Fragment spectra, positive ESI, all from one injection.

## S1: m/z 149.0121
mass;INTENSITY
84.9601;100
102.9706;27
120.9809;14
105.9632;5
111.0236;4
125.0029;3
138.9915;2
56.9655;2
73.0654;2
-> Probably not a sample metabolite as such: calcium adduct ion, CaC3H9O4+. Estimated probability 0.72. RT 1087 s.

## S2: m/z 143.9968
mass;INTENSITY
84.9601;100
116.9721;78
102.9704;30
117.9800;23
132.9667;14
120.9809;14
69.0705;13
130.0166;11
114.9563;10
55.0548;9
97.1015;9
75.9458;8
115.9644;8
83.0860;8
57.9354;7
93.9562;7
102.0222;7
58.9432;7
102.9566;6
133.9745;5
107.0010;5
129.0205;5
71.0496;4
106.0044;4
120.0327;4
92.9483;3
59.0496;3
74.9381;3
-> Reads as inorganic or metal-containing ion. Estimated probability 0.80. RT 1087 s.

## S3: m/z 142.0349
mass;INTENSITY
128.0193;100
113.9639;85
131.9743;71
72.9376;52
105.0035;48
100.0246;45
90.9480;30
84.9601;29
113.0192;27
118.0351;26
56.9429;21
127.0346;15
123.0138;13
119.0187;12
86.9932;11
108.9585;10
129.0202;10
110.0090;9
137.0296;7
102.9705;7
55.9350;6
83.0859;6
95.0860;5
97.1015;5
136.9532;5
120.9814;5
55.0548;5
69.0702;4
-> Mass differences fit C2H2O to 100.0246. RT 1087 s.

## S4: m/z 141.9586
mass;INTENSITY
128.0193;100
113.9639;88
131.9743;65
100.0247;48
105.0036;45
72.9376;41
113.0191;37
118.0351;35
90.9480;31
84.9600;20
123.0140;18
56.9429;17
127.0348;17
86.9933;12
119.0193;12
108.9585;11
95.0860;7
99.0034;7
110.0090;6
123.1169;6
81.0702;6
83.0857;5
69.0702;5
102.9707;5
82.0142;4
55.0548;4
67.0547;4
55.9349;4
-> Probably not a sample metabolite as such: iron adduct ion, FeC3H4NO2+. Estimated probability 0.93. RT 1087 s.

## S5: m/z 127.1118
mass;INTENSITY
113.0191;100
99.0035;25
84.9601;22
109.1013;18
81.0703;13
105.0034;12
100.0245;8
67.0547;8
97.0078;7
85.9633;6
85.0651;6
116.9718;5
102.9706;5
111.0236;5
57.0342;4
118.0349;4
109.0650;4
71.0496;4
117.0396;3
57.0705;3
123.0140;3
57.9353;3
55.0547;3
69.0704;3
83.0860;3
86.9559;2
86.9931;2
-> Mass differences fit H2O to 109.1013, C2H6O to 81.0703. C8H15O+; most likely C8H14O as [M+H]+. No structure assigned. Much of the strong signal is not assigned to this ion. RT 1087 s.

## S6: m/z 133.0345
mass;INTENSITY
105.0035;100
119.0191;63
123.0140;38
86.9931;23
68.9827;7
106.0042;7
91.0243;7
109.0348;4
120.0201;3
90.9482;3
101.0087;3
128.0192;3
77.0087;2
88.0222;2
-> Probably not a sample metabolite as such: magnesium adduct ion, MgC3H9O4+. Estimated probability 0.97. RT 1088 s.

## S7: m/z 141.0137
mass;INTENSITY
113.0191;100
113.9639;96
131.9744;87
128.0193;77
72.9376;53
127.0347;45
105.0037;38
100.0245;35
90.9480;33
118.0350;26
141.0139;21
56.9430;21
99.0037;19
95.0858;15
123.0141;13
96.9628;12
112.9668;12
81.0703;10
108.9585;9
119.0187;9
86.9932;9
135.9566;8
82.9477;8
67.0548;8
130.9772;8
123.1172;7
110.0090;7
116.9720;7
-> Reads as inorganic or metal-containing ion. A better scan would help confirm this. Estimated probability 0.78. RT 1088 s.

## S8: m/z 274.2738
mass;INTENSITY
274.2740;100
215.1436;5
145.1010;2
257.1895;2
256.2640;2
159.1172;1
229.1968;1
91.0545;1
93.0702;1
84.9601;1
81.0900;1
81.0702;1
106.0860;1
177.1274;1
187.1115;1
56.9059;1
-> Mass differences fit H2O to 256.2640. Tentative composition C16H36NO2+. A better scan would help confirm this. RT 1088 s.

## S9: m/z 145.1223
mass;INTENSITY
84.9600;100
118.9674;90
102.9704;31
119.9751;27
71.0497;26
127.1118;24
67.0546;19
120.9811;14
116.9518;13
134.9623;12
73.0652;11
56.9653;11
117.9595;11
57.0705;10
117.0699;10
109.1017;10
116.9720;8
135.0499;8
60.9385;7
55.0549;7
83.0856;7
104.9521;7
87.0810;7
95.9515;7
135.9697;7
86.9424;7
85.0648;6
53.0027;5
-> Mass differences fit H2O to 127.1118. C8H17O2+; most likely C8H16O2 as [M+H]+. No structure assigned. Much of the strong signal is not assigned to this ion. RT 1088 s.

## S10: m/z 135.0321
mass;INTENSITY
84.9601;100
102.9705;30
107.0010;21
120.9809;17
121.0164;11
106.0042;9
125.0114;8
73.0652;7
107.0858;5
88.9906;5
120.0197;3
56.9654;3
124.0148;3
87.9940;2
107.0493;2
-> Probably not a sample metabolite as such: magnesium adduct ion, MgC3H11O2S+. Estimated probability 0.85. RT 1088 s.

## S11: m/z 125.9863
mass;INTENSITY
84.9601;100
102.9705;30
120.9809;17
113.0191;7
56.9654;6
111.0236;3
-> Probably not a sample metabolite as such: calcium adduct ion, CaC3H4NO2+. Estimated probability 0.65. RT 1089 s.

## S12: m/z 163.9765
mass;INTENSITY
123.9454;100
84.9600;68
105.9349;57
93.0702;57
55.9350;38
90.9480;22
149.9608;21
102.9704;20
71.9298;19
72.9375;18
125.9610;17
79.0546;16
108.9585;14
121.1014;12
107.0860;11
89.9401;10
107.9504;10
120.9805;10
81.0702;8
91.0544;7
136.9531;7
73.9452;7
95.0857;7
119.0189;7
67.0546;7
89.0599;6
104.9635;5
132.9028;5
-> Reads as inorganic or metal-containing ion. A better scan would help confirm this. Estimated probability 0.78. RT 1089 s.

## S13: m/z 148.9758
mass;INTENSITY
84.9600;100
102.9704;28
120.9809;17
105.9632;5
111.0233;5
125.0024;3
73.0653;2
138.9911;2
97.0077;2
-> Mass differences fit CO to 120.9809, CH2O2 to 102.9704, CH2O2 + H2O to 84.9600. RT 1089 s.

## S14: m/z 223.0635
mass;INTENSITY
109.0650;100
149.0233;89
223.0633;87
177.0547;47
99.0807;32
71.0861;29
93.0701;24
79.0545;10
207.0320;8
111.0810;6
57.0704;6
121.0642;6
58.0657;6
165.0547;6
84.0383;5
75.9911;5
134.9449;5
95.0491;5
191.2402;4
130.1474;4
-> Probably not a sample metabolite as such: calcium adduct ion, CaC10H15O3+. A better scan would help confirm this. Estimated probability 0.78. RT 1090 s.

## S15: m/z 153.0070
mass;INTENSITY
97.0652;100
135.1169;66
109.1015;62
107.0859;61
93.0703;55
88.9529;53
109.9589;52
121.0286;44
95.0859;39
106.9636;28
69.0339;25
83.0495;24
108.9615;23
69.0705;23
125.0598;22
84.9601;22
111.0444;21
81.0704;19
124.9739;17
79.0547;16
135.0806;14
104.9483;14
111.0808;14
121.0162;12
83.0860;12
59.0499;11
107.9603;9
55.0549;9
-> Not annotated. RT 1090 s.

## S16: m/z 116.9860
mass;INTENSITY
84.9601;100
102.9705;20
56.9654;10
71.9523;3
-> Reads as inorganic or metal-containing ion. Estimated probability 0.80. RT 1091 s.

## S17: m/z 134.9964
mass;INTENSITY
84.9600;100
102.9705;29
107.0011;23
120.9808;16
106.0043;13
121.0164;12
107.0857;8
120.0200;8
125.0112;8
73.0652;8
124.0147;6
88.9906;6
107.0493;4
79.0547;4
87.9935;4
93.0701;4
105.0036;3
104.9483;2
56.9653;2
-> Reads as metal adduct ion. Estimated probability 0.83. RT 1091 s.

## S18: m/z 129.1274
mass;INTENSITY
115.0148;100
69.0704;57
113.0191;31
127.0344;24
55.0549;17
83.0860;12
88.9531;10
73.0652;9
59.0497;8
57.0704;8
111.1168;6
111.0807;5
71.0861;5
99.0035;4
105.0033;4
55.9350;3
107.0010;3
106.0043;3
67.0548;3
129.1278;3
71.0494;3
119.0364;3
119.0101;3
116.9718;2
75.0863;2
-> Mass differences fit C2H6O to 83.0860. C8H17O+; most likely C8H16O as [M+H]+. No structure assigned. Much of the strong signal is not assigned to this ion. RT 1091 s.

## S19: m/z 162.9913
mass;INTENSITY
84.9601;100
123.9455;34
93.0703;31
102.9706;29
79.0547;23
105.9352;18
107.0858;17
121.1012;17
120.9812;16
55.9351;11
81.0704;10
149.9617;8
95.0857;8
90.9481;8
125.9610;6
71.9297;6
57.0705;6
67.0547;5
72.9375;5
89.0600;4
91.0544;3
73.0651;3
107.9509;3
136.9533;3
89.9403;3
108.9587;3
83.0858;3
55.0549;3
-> Reads as inorganic or metal-containing ion. Estimated probability 0.80. RT 1092 s.

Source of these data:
Organism: Pavona decussata
Instrument: ThermoTM Q-ExactiveTM mass spectrometer
Preparation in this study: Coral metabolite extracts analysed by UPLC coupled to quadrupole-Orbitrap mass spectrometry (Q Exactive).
Sample metadata: material: coral
Study: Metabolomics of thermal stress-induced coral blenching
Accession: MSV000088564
